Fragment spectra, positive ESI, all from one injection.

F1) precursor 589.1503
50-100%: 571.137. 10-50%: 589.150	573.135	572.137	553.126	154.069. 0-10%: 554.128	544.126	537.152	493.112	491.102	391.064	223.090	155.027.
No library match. No formula scored well. Losses from the precursor: H2O to 571.137, 2 H2O to 553.126. It comes off at 1152 s.

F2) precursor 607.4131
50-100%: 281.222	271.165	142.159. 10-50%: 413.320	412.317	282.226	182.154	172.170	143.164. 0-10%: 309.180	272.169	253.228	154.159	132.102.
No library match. No formula scored well. Low-mass fragments fit 172.170 C10H22NO+, 154.159 C10H20N+, 142.159 C9H20N+, 132.102 C6H14NO2+. It comes off at 908 s.

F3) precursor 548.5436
50-100%: 208.206 [C14H26N+]. 10-50%: 226.217 [C14H28NO+]	209.209	196.206 [C13H26N+]. 0-10%: 256.236	255.233 [C16H31O2+]	236.237 [C16H30N+]	227.222.
A weak lead: Cer 36:1;O2, C36H71NO3, [M+H-H2O]+. It comes off at 1764 s.

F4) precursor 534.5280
50-100%: 236.238 [C16H30N+]. 10-50%: 254.246	237.240	222.222 [C15H28N+]. 0-10%: 250.253 [C17H32N+]	240.230	224.238 [C15H30N+]	208.205 [C14H26N+].
A weak lead: Cer 35:1;O2, C35H69NO3, [M+H-H2O]+. It comes off at 1731 s.

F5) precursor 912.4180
50-100%: 814.446 [C39H60N9O10+ (loss of H2O4S)]. 10-50%: 815.449	683.351	328.162. 0-10%: 833.457	832.455 [C39H62N9O11+ (loss of SO3)]	816.453	701.364	684.358	540.278	505.240	440.224	311.135	172.061 [C7H10NO4+].
C39H62N9O14S+; most likely C39H61N9O14S as [M+H]+. No structure assigned. Likely class: Peptidomimetics. It comes off at 1075 s.

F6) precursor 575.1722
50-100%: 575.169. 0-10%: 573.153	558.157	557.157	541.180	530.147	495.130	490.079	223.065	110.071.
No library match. No formula scored well. Losses from the precursor: H2O to 557.157, H2S to 541.180, CH3NO to 530.147. It comes off at 854 s.

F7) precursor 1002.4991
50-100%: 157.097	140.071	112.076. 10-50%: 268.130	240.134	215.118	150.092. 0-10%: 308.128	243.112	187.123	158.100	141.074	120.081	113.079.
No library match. No formula scored well. Low-mass fragments fit 157.097 C7H13N2O2+, 150.092 C9H12NO+, 140.071 C7H10NO2+, 120.081 C8H10N+. It comes off at 1040 s.

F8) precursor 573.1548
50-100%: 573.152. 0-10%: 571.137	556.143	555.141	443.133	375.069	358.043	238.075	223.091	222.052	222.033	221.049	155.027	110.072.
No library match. No formula scored well. Losses from the precursor: H2O to 555.141. It comes off at 903 s.

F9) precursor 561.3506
50-100%: 213.070	154.159 [C10H20N+]. 10-50%: 312.138 [C14H22N3O3S+]	281.223 [C16H29N2O2+]	253.228 [C15H29N2O+]	222.222 [C15H28N+]	185.165 [C10H21N2O+]	144.012 [C5H6NO2S+]. 0-10%: 282.225	254.230	223.225	214.072	213.160 [C11H21N2O2+]	155.162.
[M+H]+ of C30H48N4O4S; a weak lead is Aeruginosamide, CCC(C)C(C(=O)NC(C(=O)N1CCCC1c1nc(C(=O)OC)cs1)C(C)C)N(CC=C(C)C)CC=C(C)C or something close to it. Likely class: Carboxylic acids and derivatives. It comes off at 933 s.
Candidates for C30H48N4O4S [M+H]+, with the chance of each: Aeruginosamide, CCC(C)C(C(=O)NC(C(=O)N1CCCC1c1nc(C(=O)OC)cs1)C(C)C)N(CC=C(C)C)CC=C(C)C 0.56 | COC(=O)c1csc(C2CCCN2C(=O)C(NC(=O)C(CC(C)C)N(CC=C(C)C)CC=C(C)C)C(C)C)n1 (in silico) 0.04 | other 0.40

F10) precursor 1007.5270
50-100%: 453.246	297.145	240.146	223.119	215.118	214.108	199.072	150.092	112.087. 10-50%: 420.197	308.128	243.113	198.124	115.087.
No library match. No formula scored well. Low-mass fragments fit 150.092 C9H12NO+, 115.087 C5H11N2O+, 112.087 C5H10N3+. It comes off at 988 s.

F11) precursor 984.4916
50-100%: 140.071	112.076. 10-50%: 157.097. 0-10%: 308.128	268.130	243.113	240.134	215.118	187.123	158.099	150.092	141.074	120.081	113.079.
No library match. No formula scored well. Low-mass fragments fit 157.097 C7H13N2O2+, 150.092 C9H12NO+, 140.071 C7H10NO2+. It comes off at 1047 s.

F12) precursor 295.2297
50-100%: 276.232. 10-50%: 277.217 [C18H29O2+ (loss of H2O)]	206.155	192.138	178.123	151.112 [C10H15O+]	147.117 [C11H15+]	135.117 [C10H15+]	133.101 [C10H13+]	121.101 [C9H13+]	109.101 [C8H13+]	107.085 [C8H11+]	95.085 [C7H11+]	93.070 [C7H9+].
Composition C18H31O3+; not identified further. It comes off at 1412 s.

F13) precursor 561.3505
50-100%: 213.070	154.159 [C10H20N+]. 10-50%: 312.138 [C14H22N3O3S+]	281.223 [C16H29N2O2+]	253.228 [C15H29N2O+]	222.222 [C15H28N+]	214.073	185.165 [C10H21N2O+]	144.012 [C5H6NO2S+]	100.112 [C6H14N+]. 0-10%: 282.225	223.225	213.160 [C11H21N2O2+]	155.162.
[M+H]+ of C30H48N4O4S; a weak lead is Aeruginosamide, CCC(C)C(C(=O)NC(C(=O)N1CCCC1c1nc(C(=O)OC)cs1)C(C)C)N(CC=C(C)C)CC=C(C)C or something close to it. It comes off at 920 s.
Candidates for C30H48N4O4S [M+H]+, with the chance of each: Aeruginosamide, CCC(C)C(C(=O)NC(C(=O)N1CCCC1c1nc(C(=O)OC)cs1)C(C)C)N(CC=C(C)C)CC=C(C)C 0.56 | COC(=O)c1csc(C2CCCN2C(=O)C(NC(=O)C(CC(C)C)N(CC=C(C)C)CC=C(C)C)C(C)C)n1 (in silico) 0.04 | other 0.40

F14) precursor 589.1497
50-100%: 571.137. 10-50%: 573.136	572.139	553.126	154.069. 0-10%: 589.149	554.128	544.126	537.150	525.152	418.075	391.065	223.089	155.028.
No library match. Tentative formulas, best first: C31H24ClF2N4O4+, score 0.16. Losses from the precursor: 2 H2O to 553.126. It comes off at 1116 s.

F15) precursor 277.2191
50-100%: 149.023	135.117 [C10H15+]	121.101 [C9H13+]	107.085 [C8H11+]	93.070 [C7H9+]. 10-50%: 277.216 [precursor]	149.133 [C11H17+]	147.117 [C11H15+]	133.101 [C10H13+]	119.085 [C9H11+]	109.101 [C8H13+]	105.070 [C8H9+]	95.085 [C7H11+]	91.054 [C7H7+].
Composition C18H29O2+; not identified further. Likely class: Fatty Acyls. It comes off at 1360 s.

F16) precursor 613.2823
50-100%: 484.238 [C25H34N5O3S+]. 10-50%: 613.281 [precursor]	595.272 [C30H39N6O5S+ (loss of H2O)]	585.285 [C29H41N6O5S+ (loss of CO)]	567.274 [C29H39N6O4S+ (loss of CH2O2)]	541.260 [C27H37N6O4S+ (loss of C3H4O2)]	485.241	467.213	399.149 [C20H23N4O3S+]	235.144 [C13H19N2O2+]. 0-10%: 596.270	586.291	512.234 [C26H34N5O4S+]	252.170 [C13H22N3O2+].
C30H41N6O6S+; most likely C30H40N6O6S as [M+H]+. No structure assigned. Likely class: Carboxylic acids and derivatives. It comes off at 1241 s.

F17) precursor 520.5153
50-100%: 206.190 [C14H24N+]. 10-50%: 278.284 [C19H36N+]	250.254 [C17H32N+]	207.195. 0-10%: 251.255	236.239.
A weak lead: Cer 34:1;O2, C34H67NO3, [M+H-H2O]+. A better scan would help confirm this. It comes off at 1693 s.

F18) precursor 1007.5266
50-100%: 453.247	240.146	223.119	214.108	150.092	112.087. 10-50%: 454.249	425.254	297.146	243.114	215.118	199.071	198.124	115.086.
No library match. No formula scored well. Low-mass fragments fit 150.092 C9H12NO+, 115.086 C5H11N2O+, 112.087 C5H10N3+. It comes off at 979 s.

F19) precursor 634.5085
50-100%: 278.285 [C19H36N+]	250.253 [C17H32N+]. 10-50%: 319.155 [C18H23O5+]	296.294 [C19H38NO+]	279.288	268.265 [C17H34NO+]	266.284 [C18H36N+]. 0-10%: 617.607	616.601	337.165 [C18H25O6+]	320.156	264.270 [C18H34N+]	251.258	238.252 [C16H32N+].
Ion formula probably C38H68NO6+. It comes off at 1849 s.

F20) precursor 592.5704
50-100%: 208.207 [C14H26N+]. 10-50%: 236.238 [C16H30N+]	226.217 [C14H28NO+]	209.210. 0-10%: 574.559	304.301	254.248 [C16H32NO+]	237.241	224.238	196.206 [C13H26N+].
A weak lead: Cer 38:2;O2, C38H73NO3, [M+H]+. It comes off at 1770 s.

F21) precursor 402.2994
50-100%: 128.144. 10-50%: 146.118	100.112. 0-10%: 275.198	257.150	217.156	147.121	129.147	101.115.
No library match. Tentative formulas, best first: C20H40N3O5+, score 0.38. Low-mass fragments fit 146.118 C7H16NO2+, 128.144 C8H18N+, 100.112 C6H14N+. It comes off at 886 s.

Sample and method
Source given for the study: freshwater phytoplankton environmental sample
Instrument: impact
Study design: Phytoplankton and cyanopeptide profiles were studied in three hypertrophic fishponds sampled monthly from April to September. Plankton-net biomass extracts were analysed by LC-MS/MS and GNPS molecular networking.
Method: C18 reversed-phase, ESI positive, Bruker Impact HD QTOF
Setting: eutrophic fishpond
Material: plankton net biomass from pond surface water
Extract: 75% methanol in water
Data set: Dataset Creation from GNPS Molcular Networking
